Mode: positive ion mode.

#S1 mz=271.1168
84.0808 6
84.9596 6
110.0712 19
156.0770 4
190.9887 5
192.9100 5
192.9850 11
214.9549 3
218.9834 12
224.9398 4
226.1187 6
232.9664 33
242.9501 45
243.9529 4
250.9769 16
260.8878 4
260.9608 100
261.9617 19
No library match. No confident formula. Low-mass fragments fit 110.0712 C5H8N3+, 84.0808 C5H10N+. Possible markers: 110.0712 (histidine immonium). RT 0.2 min.

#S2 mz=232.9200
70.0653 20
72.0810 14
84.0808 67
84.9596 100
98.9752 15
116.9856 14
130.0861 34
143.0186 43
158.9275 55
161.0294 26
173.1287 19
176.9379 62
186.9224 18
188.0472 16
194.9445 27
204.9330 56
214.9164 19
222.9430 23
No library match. No confident formula. RT 0.2 min.

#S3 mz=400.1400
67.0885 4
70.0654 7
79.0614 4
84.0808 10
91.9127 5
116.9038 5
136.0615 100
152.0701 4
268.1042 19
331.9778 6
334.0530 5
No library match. No confident formula. Low-mass fragments fit 136.0615 C5H6N5+, 84.0808 C5H10N+, 70.0654 C4H8N+. Possible markers: 136.0615 (protonated adenine). RT 0.4 min.

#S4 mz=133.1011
59.9306 3
64.9276 3
72.9374 15
73.9377 6
74.0239 4
74.9377 3
79.0539 3
86.0966 5
87.0262 6
89.0018 3
90.9478 8
91.0542 49 C7H7+ loss of C3H6
92.9002 13
105.0698 100 C8H9+ loss of C2H4
106.0732 5
115.9637 4
131.0854 7
133.1009 99 C10H13+ (precursor)
The ion is C10H13+. A better scan would help confirm this. RT 3.8 min.

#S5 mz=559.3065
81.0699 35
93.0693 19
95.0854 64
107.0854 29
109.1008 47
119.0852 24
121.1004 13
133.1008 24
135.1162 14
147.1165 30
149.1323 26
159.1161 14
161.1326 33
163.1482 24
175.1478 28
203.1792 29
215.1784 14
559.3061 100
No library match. Formula candidates: C23H47N2O13+, score 0.24. Low-mass fragments fit 163.1482 C12H19+, 161.1326 C12H17+, 159.1161 C12H15+, 149.1323 C11H17+, 147.1165 C11H15+, 135.1162 C10H15+, 133.1008 C10H13+, 121.1004 C9H13+, 119.0852 C9H11+, 109.1008 C8H13+, 107.0854 C8H11+, 95.0854 C7H11+, 93.0693 C7H9+, 81.0699 C6H9+. RT 7.1 min.

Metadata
Sample origin: Mus musculus
Acquired on: Q Exactive
Method: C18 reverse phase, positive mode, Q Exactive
Time: post stress
Sleep: sleep deprivation
Material: stool
Strain: C57BL/6N
Latitude and longitude as deposited: 42.06 N, 87.67 W
Treatment: MV
Extract: methanol-water (1:1)
Project: ONR Primary - Stool
Keywords: sleep, GNPS, ONR, Stool, Metabolomics
